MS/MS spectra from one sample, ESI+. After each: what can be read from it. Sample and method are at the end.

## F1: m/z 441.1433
Main peaks, > 15 % at m/z 70.0656 [C4H8N+] / 94.0653 [C6H8N+] / 108.0446 [C6H6NO+] / 124.0870 [C6H10N3+ from *Nc1nc(C)cc(C)n1] / 204.0440 / 213.1245 [C10H17N2O3+] / 254.1032 [C12H16NO5+ from *c1ccc(NC2OC(CO)C(O)C(O)C2O)cc1] / 279.0901 [C11H19O6S+] / 441.1440 [precursor].
Other peaks, ≤ 15 % at m/z 85.0287 [C4H5O2+] / 92.0498 [C6H6N+] / 106.0651 [C7H8N+] / 116.0707 [C5H10NO2+] / 124.0393 [C6H6NO2+] / 156.0117 [C6H6NO2S+] / 188.0707 [C11H10NO2+] / 238.1061 / 318.0652 [C12H16NO7S+ from *S(=O)(=O)c1ccc(NC2OC(CO)C(O)C(O)C2O)cc1].
Assignment: [M+H]+ of C18H24N4O7S, probably Cc1cc(C)nc(NS(=O)(=O)c2ccc(NC3OC(CO)C(O)C(O)C3O)cc2)n1. Likely class: Benzene and substituted derivatives. Estimated probability 0.71. RT 108 s.
Chance of each structure for C18H24N4O7S [M+H]+: 71% Cc1cc(C)nc(NS(=O)(=O)c2ccc(NC3OC(CO)C(O)C(O)C3O)cc2)n1; 29% not listed

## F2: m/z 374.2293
Main peaks, > 15 % at m/z 86.0966 [C5H12N+] / 199.1806 [C11H23N2O+] / 227.1756 [C12H23N2O2+].
Other peaks, ≤ 15 % at m/z 130.0497 / 148.0605 [C5H10NO4+] / 177.0578 / 261.1451 [C11H21N2O5+].
Assignment: Tentatively Ile-Ile-Glu, CCC(C)C(N)C(=O)NC(C(=O)NC(CCC(=O)O)C(=O)O)C(C)CC or a related isomer (C17H31N3O6, [M+H]+). Estimated probability 0.51. RT 109 s.
Chance of each structure for C17H31N3O6 [M+H]+: 16% Ile-Ile-Glu, CCC(C)C(N)C(=O)NC(C(=O)NC(CCC(=O)O)C(=O)O)C(C)CC; 10% Leu-Leu-Glu, CC(C)CC(N)C(=O)NC(CC(C)C)C(=O)NC(CCC(=O)O)C(=O)O; 7% Ile-Leu-Glu, CCC(C)C(N)C(=O)NC(CC(C)C)C(=O)NC(CCC(=O)O)C(=O)O; 5% Leu-Ile-Glu, CCC(C)C(NC(=O)C(N)CC(C)C)C(=O)NC(CCC(=O)O)C(=O)O; 62% not listed

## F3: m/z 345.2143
Main peaks, > 15 % at m/z 72.0811 [C4H10N+] / 86.0966 [C5H12N+] / 141.1023 [C7H13N2O+] / 169.0974 [C8H13N2O2+] / 186.1239 [C8H16N3O2+] / 214.1188 [C9H16N3O3+].
Other peaks, ≤ 15 % at m/z 87.0554 [C3H7N2O+] / 116.0705 / 127.0867 [C6H11N2O+] / 129.1023 [C6H13N2O+] / 132.1020 [C6H14NO2+] / 152.0709 [C8H10NO2+] / 157.0973 [C7H13N2O2+] / 189.1236 [C8H17N2O3+] / 200.1396 [C9H18N3O2+] / 231.1701 / 311.1595.
Assignment: Ion C15H29N4O5+, likely [M+H]+ of C15H28N4O5; structure open. Estimated probability 0.89. RT 116 s.
Chance of each structure for C15H28N4O5 [M+H]+: 17% Val-Asn-Ile, CCC(C)C(NC(=O)C(CC(N)=O)NC(=O)C(N)C(C)C)C(=O)O; 14% Val-Asn-Leu, CC(C)CC(NC(=O)C(CC(N)=O)NC(=O)C(N)C(C)C)C(=O)O; 69% not listed

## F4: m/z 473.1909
Main peaks, > 15 % at m/z 146.0603 [C9H8NO+] / 188.0707 [C11H10NO2+] / 205.0974 [C11H13N2O2+].
Other peaks, ≤ 15 % at m/z 70.0656 [C4H8N+] / 86.0965 / 213.1234 / 245.1136 / 263.1064.
Assignment: Ion C24H29N2O8+, likely [M+H]+ of C24H28N2O8; structure open. Estimated probability 0.76. RT 103 s.
Chance of each structure for C24H28N2O8 [M+H]+: 7% O=C(O)C(Cc1c[nH]c2ccccc12)NCc1ccccc1OC1OC(CO)C(O)C(O)C1O (in silico); 3% O=C(O)C(Cc1c[nH]c2ccccc12)NCc1ccc(OC2OC(CO)C(O)C(O)C2O)cc1 (in silico); 90% not listed

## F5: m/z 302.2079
Main peaks, > 15 % at m/z 86.0966 [C5H12N+] / 157.1338 [C8H17N2O+] / 185.1287 [C9H17N2O2+].
Other peaks, ≤ 15 % at m/z 72.0812 [C4H10N+] / 118.0863 [C5H12NO2+] / 199.1807.
Assignment: Tentatively Ala-Ile-Val, CCC(C)C(NC(=O)C(C)N)C(=O)NC(C(=O)O)C(C)C or a related isomer (C14H27N3O4, [M+H]+). Estimated probability 0.59. RT 104 s.
Chance of each structure for C14H27N3O4 [M+H]+: 59% Ala-Ile-Val, CCC(C)C(NC(=O)C(C)N)C(=O)NC(C(=O)O)C(C)C; 6% Ala-Leu-Val, CC(C)CC(NC(=O)C(C)N)C(=O)NC(C(=O)O)C(C)C; 35% not listed

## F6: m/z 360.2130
Main peaks, > 15 % at m/z 86.0966 [C5H12N+] / 199.1807 [C11H23N2O+] / 227.1757 [C12H23N2O2+].
Other peaks, ≤ 15 % at m/z 70.0655 [C4H8N+] / 72.0812 [C4H10N+] / 117.0372 / 135.0476 / 247.1296 [C10H19N2O5+].
Assignment: Ion C16H30N3O6+, likely [M+H]+ of C16H29N3O6; structure open. Estimated probability 0.99. RT 93 s.
Chance of each structure for C16H29N3O6 [M+H]+: 11% Ile-Ile-Asp, CCC(C)C(N)C(=O)NC(C(=O)NC(CC(=O)O)C(=O)O)C(C)CC; 9% Ile-Leu-Asp, CCC(C)C(N)C(=O)NC(CC(C)C)C(=O)NC(CC(=O)O)C(=O)O; 8% Leu-Ile-Asp, CCC(C)C(NC(=O)C(N)CC(C)C)C(=O)NC(CC(=O)O)C(=O)O; 6% Leu-Leu-Asp, CC(C)CC(N)C(=O)NC(CC(C)C)C(=O)NC(CC(=O)O)C(=O)O; 66% not listed

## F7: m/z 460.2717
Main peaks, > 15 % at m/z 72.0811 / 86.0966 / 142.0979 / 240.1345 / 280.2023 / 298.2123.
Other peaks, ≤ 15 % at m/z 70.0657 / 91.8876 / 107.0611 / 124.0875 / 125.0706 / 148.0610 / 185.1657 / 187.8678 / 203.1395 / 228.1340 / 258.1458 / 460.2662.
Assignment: By mass alone: 142.0979 C6H12N3O+, 107.0611 C6H7N2+, 86.0966 C5H12N+, 72.0811 C4H10N+, 70.0657 C4H8N+. Commonly read as 86.0966 (leucine or isoleucine immonium), though other structures fit. RT 112 s.

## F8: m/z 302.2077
Main peaks, > 15 % at m/z 86.0966 [C5H12N+] / 157.1338 [C8H17N2O+] / 185.1287 [C9H17N2O2+].
Other peaks, ≤ 15 % at m/z 72.0811 [C4H10N+] / 118.0864.
Assignment: Tentatively Ala-Ile-Val, CCC(C)C(NC(=O)C(C)N)C(=O)NC(C(=O)O)C(C)C or a related isomer (C14H27N3O4, [M+H]+). Estimated probability 0.59. RT 109 s.
Chance of each structure for C14H27N3O4 [M+H]+: 59% Ala-Ile-Val, CCC(C)C(NC(=O)C(C)N)C(=O)NC(C(=O)O)C(C)C; 6% Ala-Leu-Val, CC(C)CC(NC(=O)C(C)N)C(=O)NC(C(=O)O)C(C)C; 35% not listed

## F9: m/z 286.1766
Main peaks, > 15 % at m/z 86.0966 [C5H12N+] / 116.0707 [C5H10NO2+] / 143.1181 [C7H15N2O+].
Other peaks, ≤ 15 % at m/z 70.0655 [C4H8N+] / 171.1127 [C8H15N2O2+].
Assignment: Tentatively Ala-Val-Pro, CC(N)C(=O)NC(C(=O)N1CCCC1C(=O)O)C(C)C or a related isomer (C13H23N3O4, [M+H]+). Likely class: Carboxylic acids and derivatives. Estimated probability 0.51. RT 114 s.
Chance of each structure for C13H23N3O4 [M+H]+: 51% Ala-Val-Pro, CC(N)C(=O)NC(C(=O)N1CCCC1C(=O)O)C(C)C; 4% Val-Ala-Pro, CC(NC(=O)C(N)C(C)C)C(=O)N1CCCC1C(=O)O; 4% CC(C)CC(N)C(=O)NCC(=O)N1CCCC1C(=O)O; 41% not listed

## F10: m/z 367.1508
Main peaks, > 15 % at m/z 130.0652 [C9H8N+] / 144.0810 [C10H10N+] / 146.0603 [C9H8NO+] / 156.0811 [C11H10N+] / 188.0708 [C11H10NO2+] / 229.0975 [C13H13N2O2+] / 258.1127 [C15H16NO3+] / 276.1227 [C15H18NO4+ (loss of C2H5NO3)] / 331.1295 [C17H19N2O5+ (loss of 2 H2O)] / 332.1129 [C17H18NO6+ (loss of H2O + NH3)] / 349.1397 [C17H21N2O6+ (loss of H2O)].
Other peaks, ≤ 15 % at m/z 86.0968 [C5H12N+] / 132.0812 [C9H10N+] / 183.0920 [C12H11N2+] / 202.0869 [C12H12NO2+] / 218.0672 / 271.1086 [C15H15N2O3+ (loss of C2H8O4)] / 281.1506 [C14H21N2O4+ (loss of C3H2O3)].
Assignment: [M+H]+ of C17H22N2O7; probably 1-beta-D-Glucopyranosyl-L-tryptophan, NC(Cc1cn(C2OC(CO)C(O)C(O)C2O)c2ccccc12)C(=O)O or a near isomer. Estimated probability 0.85. RT 104 s.
Chance of each structure for C17H22N2O7 [M+H]+: 30% Tryptophan 2-C-mannoside, NC(Cc1c(C2OC(CO)C(O)C(O)C2O)[nH]c2ccccc12)C(=O)O; 22% 1-beta-D-Glucopyranosyl-L-tryptophan, NC(Cc1cn(C2OC(CO)C(O)C(O)C2O)c2ccccc12)C(=O)O; 3% O=C(O)C1Cc2c([nH]c3ccccc23)C(C(O)C(O)C(O)C(O)CO)N1; 45% not listed

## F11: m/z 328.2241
Main peaks, > 15 % at m/z 72.0812 [C4H10N+] / 86.0966 [C5H12N+] / 116.0708 [C5H10NO2+] / 185.1651 [C10H21N2O+] / 213.1600 [C11H21N2O2+].
Other peaks, ≤ 15 % at m/z 70.0656 [C4H8N+] / 215.1395.
Assignment: Tentatively Leu-Val-Pro, CC(C)CC(N)C(=O)NC(C(=O)N1CCCC1C(=O)O)C(C)C or a related isomer (C16H29N3O4, [M+H]+). Likely class: Carboxylic acids and derivatives. Estimated probability 0.52. RT 99 s.
Chance of each structure for C16H29N3O4 [M+H]+: 10% Ile-Val-Pro, CCC(C)C(N)C(=O)NC(C(=O)N1CCCC1C(=O)O)C(C)C; 8% Val-Ile-Pro, CCC(C)C(NC(=O)C(N)C(C)C)C(=O)N1CCCC1C(=O)O; 6% Leu-Val-Pro, CC(C)CC(N)C(=O)NC(C(=O)N1CCCC1C(=O)O)C(C)C; 4% Val-Leu-Pro, CC(C)CC(NC(=O)C(N)C(C)C)C(=O)N1CCCC1C(=O)O; 72% not listed

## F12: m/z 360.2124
Main peaks, > 15 % at m/z 72.0811 [C4H10N+] / 86.0966 [C5H12N+] / 118.0863 [C5H12NO2+] / 199.1806 [C11H23N2O+] / 215.1393 [C10H19N2O3+] / 227.1756 [C12H23N2O2+].
Other peaks, ≤ 15 % at m/z 84.0447 / 102.0551 / 129.0660 [C5H9N2O2+] / 132.1023 / 185.1648 / 197.1287 [C10H17N2O2+] / 243.1340 / 247.1291 [C10H19N2O5+].
Assignment: Ion C16H30N3O6+, likely [M+H]+ of C16H29N3O6; structure open. Estimated probability 0.94. RT 106 s.
Chance of each structure for C16H29N3O6 [M+H]+: 11% Ile-Ile-Asp, CCC(C)C(N)C(=O)NC(C(=O)NC(CC(=O)O)C(=O)O)C(C)CC; 9% Ile-Leu-Asp, CCC(C)C(N)C(=O)NC(CC(C)C)C(=O)NC(CC(=O)O)C(=O)O; 8% Leu-Ile-Asp, CCC(C)C(NC(=O)C(N)CC(C)C)C(=O)NC(CC(=O)O)C(=O)O; 6% Leu-Leu-Asp, CC(C)CC(N)C(=O)NC(CC(C)C)C(=O)NC(CC(=O)O)C(=O)O; 66% not listed

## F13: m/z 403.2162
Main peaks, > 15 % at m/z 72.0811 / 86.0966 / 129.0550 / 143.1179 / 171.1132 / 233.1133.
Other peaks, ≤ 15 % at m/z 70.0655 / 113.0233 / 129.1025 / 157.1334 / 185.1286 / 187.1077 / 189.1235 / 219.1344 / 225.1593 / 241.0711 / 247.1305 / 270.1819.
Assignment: By mass alone: 171.1132 C8H15N2O2+, 157.1334 C8H17N2O+, 143.1179 C7H15N2O+, 129.0550 C6H9O3+, 113.0233 C5H5O3+, 86.0966 C5H12N+, 72.0811 C4H10N+. Commonly read as 86.0966 (leucine or isoleucine immonium), though other structures fit. RT 119 s.

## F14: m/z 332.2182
Main peaks, > 15 % at m/z 173.1287 [C8H17N2O2+] / 187.1444 [C9H19N2O2+] / 201.1236 [C9H17N2O3+].
Other peaks, ≤ 15 % at m/z 72.0812 [C4H10N+] / 74.0604 [C3H8NO+] / 84.0447 / 86.0966 [C5H12N+] / 101.0711 [C4H9N2O+] / 128.1072 [C7H14NO+] / 129.1025 [C6H13N2O+] / 132.1018 / 143.1184 [C7H15N2O+] / 162.0764 / 215.1396 [C10H19N2O3+].
Assignment: Ion C15H30N3O5+, likely [M+H]+ of C15H29N3O5; structure open. Estimated probability 0.98. RT 112 s.
Chance of each structure for C15H29N3O5 [M+H]+: 20% Thr-Val-Leu, CC(C)CC(NC(=O)C(NC(=O)C(N)C(C)O)C(C)C)C(=O)O; 14% Thr-Val-Ile, CCC(C)C(NC(=O)C(NC(=O)C(N)C(C)O)C(C)C)C(=O)O; 66% not listed

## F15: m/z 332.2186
Main peaks, > 15 % at m/z 173.1287 [C8H17N2O2+] / 201.1236 [C9H17N2O3+].
Other peaks, ≤ 15 % at m/z 72.0812 [C4H10N+] / 74.0604 [C3H8NO+] / 86.0966 [C5H12N+] / 101.0711 [C4H9N2O+] / 128.1071 [C7H14NO+] / 129.1023 [C6H13N2O+] / 132.1021 [C6H14NO2+] / 144.0809.
Assignment: Ion C15H30N3O5+, likely [M+H]+ of C15H29N3O5; structure open. Estimated probability 0.97. RT 107 s.
Chance of each structure for C15H29N3O5 [M+H]+: 20% Thr-Val-Leu, CC(C)CC(NC(=O)C(NC(=O)C(N)C(C)O)C(C)C)C(=O)O; 14% Thr-Val-Ile, CCC(C)C(NC(=O)C(NC(=O)C(N)C(C)O)C(C)C)C(=O)O; 66% not listed

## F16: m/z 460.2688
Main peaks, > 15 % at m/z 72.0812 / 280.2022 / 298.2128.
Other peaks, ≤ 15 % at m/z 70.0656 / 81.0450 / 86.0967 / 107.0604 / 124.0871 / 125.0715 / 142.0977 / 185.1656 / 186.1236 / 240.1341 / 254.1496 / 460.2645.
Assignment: By mass alone: 142.0977 C6H12N3O+, 125.0715 C6H9N2O+, 124.0871 C6H10N3+, 86.0967 C5H12N+, 81.0450 C4H5N2+, 72.0812 C4H10N+. RT 109 s.

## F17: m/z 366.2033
Main peaks, > 15 % at m/z 72.0812 [C4H10N+] / 120.0809 [C8H10N+] / 166.0865 [C9H12NO2+] / 219.1498 [C13H19N2O+] / 247.1444 [C14H19N2O2+].
Other peaks, ≤ 15 % at m/z 70.0655 [C4H8N+] / 86.0967 [C5H12N+] / 102.0553 / 155.0817 [C7H11N2O2+] / 173.0923 [C7H13N2O3+] / 183.0767 / 201.1234 [C9H17N2O3+] / 233.1651 [C14H21N2O+].
Assignment: Tentatively Val-Phe-Thr, CC(C)C(N)C(=O)NC(Cc1ccccc1)C(=O)NC(C(=O)O)C(C)O or a related isomer (C18H27N3O5, [M+H]+). Likely class: Polypeptides. Estimated probability 0.65. RT 108 s.
Chance of each structure for C18H27N3O5 [M+H]+: 65% Val-Phe-Thr, CC(C)C(N)C(=O)NC(Cc1ccccc1)C(=O)NC(C(=O)O)C(C)O; 35% not listed

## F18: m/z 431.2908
Main peaks, > 15 % at m/z 72.0811 [C4H10N+] / 86.0966 [C5H12N+] / 185.1651 [C10H21N2O+] / 213.1600 [C11H21N2O2+] / 219.1343 [C9H19N2O4+].
Other peaks, ≤ 15 % at m/z 55.0548 / 70.0656 [C4H8N+] / 120.0653 [C4H10NO3+] / 148.0602 [C5H10NO4+] / 157.1341 [C8H17N2O+] / 185.1300 / 201.1234 [C9H17N2O3+] / 247.1292 / 312.2290.
Assignment: Best ion formula, uncertain: C25H39N2O4+. Estimated probability 0.51. RT 110 s.

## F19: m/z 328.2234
Main peaks, > 15 % at m/z 72.0812 [C4H10N+] / 86.0966 [C5H12N+] / 116.0708 [C5H10NO2+] / 185.1651 [C10H21N2O+] / 213.1601 [C11H21N2O2+].
Other peaks, ≤ 15 % at m/z 70.0655 [C4H8N+].
Assignment: Tentatively Leu-Val-Pro, CC(C)CC(N)C(=O)NC(C(=O)N1CCCC1C(=O)O)C(C)C or a related isomer (C16H29N3O4, [M+H]+). Likely class: Carboxylic acids and derivatives. Estimated probability 0.52. RT 111 s.
Chance of each structure for C16H29N3O4 [M+H]+: 10% Ile-Val-Pro, CCC(C)C(N)C(=O)NC(C(=O)N1CCCC1C(=O)O)C(C)C; 8% Val-Ile-Pro, CCC(C)C(NC(=O)C(N)C(C)C)C(=O)N1CCCC1C(=O)O; 6% Leu-Val-Pro, CC(C)CC(N)C(=O)NC(C(=O)N1CCCC1C(=O)O)C(C)C; 4% Val-Leu-Pro, CC(C)CC(NC(=O)C(N)C(C)C)C(=O)N1CCCC1C(=O)O; 72% not listed

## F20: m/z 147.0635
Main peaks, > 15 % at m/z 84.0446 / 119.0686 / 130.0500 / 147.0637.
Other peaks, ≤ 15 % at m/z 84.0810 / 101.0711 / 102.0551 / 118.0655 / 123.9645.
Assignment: Best ion formula, uncertain: C9H8NO+. What was isolated is the M+1 isotope of that ion. RT 93 s.

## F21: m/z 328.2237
Main peaks, > 15 % at m/z 72.0811 [C4H10N+] / 86.0966 [C5H12N+] / 116.0707 [C5H10NO2+] / 185.1650 [C10H21N2O+] / 213.1600 [C11H21N2O2+].
Other peaks, ≤ 15 % at m/z 70.0655 [C4H8N+].
Assignment: Tentatively Leu-Val-Pro, CC(C)CC(N)C(=O)NC(C(=O)N1CCCC1C(=O)O)C(C)C or a related isomer (C16H29N3O4, [M+H]+). Likely class: Carboxylic acids and derivatives. Estimated probability 0.52. RT 105 s.
Chance of each structure for C16H29N3O4 [M+H]+: 10% Ile-Val-Pro, CCC(C)C(N)C(=O)NC(C(=O)N1CCCC1C(=O)O)C(C)C; 8% Val-Ile-Pro, CCC(C)C(NC(=O)C(N)C(C)C)C(=O)N1CCCC1C(=O)O; 6% Leu-Val-Pro, CC(C)CC(N)C(=O)NC(C(=O)N1CCCC1C(=O)O)C(C)C; 4% Val-Leu-Pro, CC(C)CC(NC(=O)C(N)C(C)C)C(=O)N1CCCC1C(=O)O; 72% not listed

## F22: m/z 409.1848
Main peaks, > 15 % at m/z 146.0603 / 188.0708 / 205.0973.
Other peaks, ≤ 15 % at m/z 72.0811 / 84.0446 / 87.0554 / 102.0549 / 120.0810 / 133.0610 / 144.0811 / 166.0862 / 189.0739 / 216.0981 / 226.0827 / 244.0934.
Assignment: By mass alone: 120.0810 C8H10N+, 102.0549 C4H8NO2+. RT 101 s.

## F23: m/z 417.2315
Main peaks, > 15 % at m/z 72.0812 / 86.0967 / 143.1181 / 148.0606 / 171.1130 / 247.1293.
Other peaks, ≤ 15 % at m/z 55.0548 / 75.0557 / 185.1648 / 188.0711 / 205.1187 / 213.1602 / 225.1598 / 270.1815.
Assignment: By mass alone: 171.1130 C8H15N2O2+, 148.0606 C5H10NO4+, 143.1181 C7H15N2O+, 86.0967 C5H12N+, 75.0557 C2H7N2O+, 72.0812 C4H10N+. Commonly read as 86.0967 (leucine or isoleucine immonium), though other structures fit. RT 96 s.

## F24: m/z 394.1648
Main peaks, > 15 % at m/z 116.0166 [C4H6NOS+] / 144.0116 [C5H6NO2S+] / 145.0686 [C7H13OS+] / 162.0221 [C5H8NO3S+] / 248.0954 [C10H18NO4S+] / 265.1219 [C10H21N2O4S+].
Other peaks, ≤ 15 % at m/z 69.0703 [C5H9+] / 84.0446 [C4H6NO+] / 127.0578 [C7H11S+] / 129.0659 / 130.0500 [C5H8NO3+] / 230.0847 [C10H16NO3S+] / 319.1325 [C13H23N2O5S+ (loss of C2H5NO2)] / 394.1646 [precursor].
Assignment: Tentatively CCCC(O)CSCC(NC(=O)CCC(N)C(=O)O)C(=O)NCC(=O)O or a related isomer (C15H27N3O7S, [M+H]+). Likely class: Carboxylic acids and derivatives. Estimated probability 0.52. RT 105 s.
Chance of each structure for C15H27N3O7S [M+H]+: 9% NC(CCC(=O)NC(CSCCCCCO)C(=O)NCC(=O)O)C(=O)O; 9% CC(C)(CCO)SCC(NC(=O)CCC(N)C(=O)O)C(=O)NCC(=O)O; 5% CCCC(O)CSCC(NC(=O)CCC(N)C(=O)O)C(=O)NCC(=O)O; 77% not listed

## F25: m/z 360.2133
Main peaks, > 15 % at m/z 72.0812 [C4H10N+] / 86.0966 [C5H12N+] / 102.0551 [C4H8NO2+] / 132.1021 [C6H14NO2+] / 183.1129 [C9H15N2O2+] / 201.1235 [C9H17N2O3+] / 211.1077 [C10H15N2O3+] / 229.1189 [C10H17N2O4+].
Other peaks, ≤ 15 % at m/z 70.0656 [C4H8N+] / 84.0446 [C4H6NO+] / 122.0271 / 138.0919 [C8H12NO+] / 156.1025 [C8H14NO2+] / 179.0706 [C10H11O3+] / 185.1648 [C10H21N2O+] / 203.0705 / 221.0809 / 239.0909.
Assignment: Tentatively Glu-Val-Leu, CC(C)CC(NC(=O)C(NC(=O)C(N)CCC(=O)O)C(C)C)C(=O)O or a related isomer (C16H29N3O6, [M+H]+). Estimated probability 0.52. RT 118 s.
Chance of each structure for C16H29N3O6 [M+H]+: 36% Glu-Val-Leu, CC(C)CC(NC(=O)C(NC(=O)C(N)CCC(=O)O)C(C)C)C(=O)O; 5% Glu-Val-Ile, CCC(C)C(NC(=O)C(NC(=O)C(N)CCC(=O)O)C(C)C)C(=O)O; 59% not listed

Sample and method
MS platform: Q Exactive
Material: Tomato
Extract: methanol-water 1:1
Method: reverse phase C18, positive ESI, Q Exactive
Dataset: Burger ingredients common human diet
